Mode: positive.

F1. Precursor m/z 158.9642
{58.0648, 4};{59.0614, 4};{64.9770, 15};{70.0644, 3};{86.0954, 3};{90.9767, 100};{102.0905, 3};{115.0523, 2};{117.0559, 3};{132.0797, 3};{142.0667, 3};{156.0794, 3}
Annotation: Likely inorganic or metal-containing ion. (p = 0.80). Retention 26.9 min.

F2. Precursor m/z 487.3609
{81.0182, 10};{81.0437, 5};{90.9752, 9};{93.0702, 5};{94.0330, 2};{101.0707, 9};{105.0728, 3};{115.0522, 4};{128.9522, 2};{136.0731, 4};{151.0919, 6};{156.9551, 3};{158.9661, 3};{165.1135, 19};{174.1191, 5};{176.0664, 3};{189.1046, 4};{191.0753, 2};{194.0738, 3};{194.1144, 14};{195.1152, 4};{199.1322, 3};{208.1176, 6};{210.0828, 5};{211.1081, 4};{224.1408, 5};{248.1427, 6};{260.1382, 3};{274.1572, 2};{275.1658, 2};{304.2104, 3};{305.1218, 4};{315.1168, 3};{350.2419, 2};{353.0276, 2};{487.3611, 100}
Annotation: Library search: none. No confident formula. Low-mass fragments fit 165.1135 C8H13N4+, 101.0707 C4H9N2O+, 93.0702 C7H9+. Retention 27.0 min.

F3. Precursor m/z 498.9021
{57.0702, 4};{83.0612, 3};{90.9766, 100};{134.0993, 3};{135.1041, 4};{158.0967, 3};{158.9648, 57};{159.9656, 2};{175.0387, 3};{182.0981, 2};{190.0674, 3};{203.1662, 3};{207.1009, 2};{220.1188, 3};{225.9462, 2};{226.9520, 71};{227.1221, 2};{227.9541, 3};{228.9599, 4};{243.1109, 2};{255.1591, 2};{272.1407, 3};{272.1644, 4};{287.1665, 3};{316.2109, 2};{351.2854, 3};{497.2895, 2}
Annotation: Probably not a sample metabolite as such: salt cluster ion, C7H3O10F6Na6+. (p = 0.96). Retention 26.9 min.

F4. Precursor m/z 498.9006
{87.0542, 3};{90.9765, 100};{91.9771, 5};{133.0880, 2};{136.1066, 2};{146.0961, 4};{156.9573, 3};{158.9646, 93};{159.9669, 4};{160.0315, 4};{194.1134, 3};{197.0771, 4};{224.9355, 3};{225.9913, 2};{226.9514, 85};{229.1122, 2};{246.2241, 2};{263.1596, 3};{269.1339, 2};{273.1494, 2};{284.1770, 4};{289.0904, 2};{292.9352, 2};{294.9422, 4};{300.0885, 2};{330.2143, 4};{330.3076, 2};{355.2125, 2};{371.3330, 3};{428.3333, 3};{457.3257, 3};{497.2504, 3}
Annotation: Probably not a sample metabolite as such: salt cluster ion, C7H3O10F6Na6+. (p = 0.96). Retention 26.9 min.

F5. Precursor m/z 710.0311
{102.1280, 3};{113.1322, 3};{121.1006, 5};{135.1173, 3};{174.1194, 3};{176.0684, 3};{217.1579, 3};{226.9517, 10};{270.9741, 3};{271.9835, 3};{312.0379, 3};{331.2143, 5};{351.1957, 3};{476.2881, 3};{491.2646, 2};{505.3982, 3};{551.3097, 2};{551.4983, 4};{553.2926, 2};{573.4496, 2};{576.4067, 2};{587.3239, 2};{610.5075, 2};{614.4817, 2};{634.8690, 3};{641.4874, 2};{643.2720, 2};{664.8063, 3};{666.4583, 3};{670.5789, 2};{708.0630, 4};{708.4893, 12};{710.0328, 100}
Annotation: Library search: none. No confident formula. Low-mass fragments fit 135.1173 C10H15+, 121.1006 C9H13+, 113.1322 C8H17+, 102.1280 C6H16N+. Retention 27.0 min.

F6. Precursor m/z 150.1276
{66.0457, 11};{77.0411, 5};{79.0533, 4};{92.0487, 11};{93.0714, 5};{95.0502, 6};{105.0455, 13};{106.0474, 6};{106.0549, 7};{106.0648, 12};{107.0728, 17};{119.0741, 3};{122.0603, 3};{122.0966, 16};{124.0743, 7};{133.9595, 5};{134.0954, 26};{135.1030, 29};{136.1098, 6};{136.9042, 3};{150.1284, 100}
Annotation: Best ion formula, uncertain: C10H16N+. Retention 26.9 min.

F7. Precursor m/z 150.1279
{64.9254, 3};{65.0367, 4};{77.0361, 3};{79.0558, 3};{91.0554, 3};{92.0494, 5} (C6H6N+ (loss of C4H10));{94.0662, 4};{106.0648, 3} (C7H8N+ (loss of C3H8));{107.0727, 5} (C7H9N+•);{108.9001, 8};{120.0814, 11} (C8H10N+ (loss of C2H6));{122.0964, 6} (C8H12N+ (loss of C2H4));{134.0948, 5};{135.1043, 35} (C9H13N+•);{136.1062, 6};{150.1283, 100} (precursor)
Annotation: Composition C10H16N+; not identified further. This scan alone may not settle the call. (p = 0.97). Retention 26.9 min.

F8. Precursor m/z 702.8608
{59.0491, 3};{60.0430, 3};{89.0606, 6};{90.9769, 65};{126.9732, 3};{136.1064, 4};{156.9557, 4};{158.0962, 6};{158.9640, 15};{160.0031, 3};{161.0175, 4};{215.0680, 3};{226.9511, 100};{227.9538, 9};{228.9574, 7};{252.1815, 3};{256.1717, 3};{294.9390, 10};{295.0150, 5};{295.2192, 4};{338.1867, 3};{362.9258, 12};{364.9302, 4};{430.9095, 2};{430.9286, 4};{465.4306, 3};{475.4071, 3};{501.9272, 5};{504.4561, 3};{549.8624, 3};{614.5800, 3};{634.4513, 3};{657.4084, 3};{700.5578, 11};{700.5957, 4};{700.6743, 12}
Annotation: Probably not a sample metabolite as such: salt cluster ion, C7H14O21P2Na9+. This scan alone may not settle the call. (p = 0.66). Retention 27.0 min.

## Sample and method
Species: Pseudomonas aeruginosa
Instrument: timsTOF Pro
Run details: method: reversed-phase C18 LC-MS, ESI positive, timsTOF Pro; material: bacterial cell pellet; strain: isolate ZG8038581181; time: grown to OD600 about 2; extract: methanol; medium: LB medium
Title: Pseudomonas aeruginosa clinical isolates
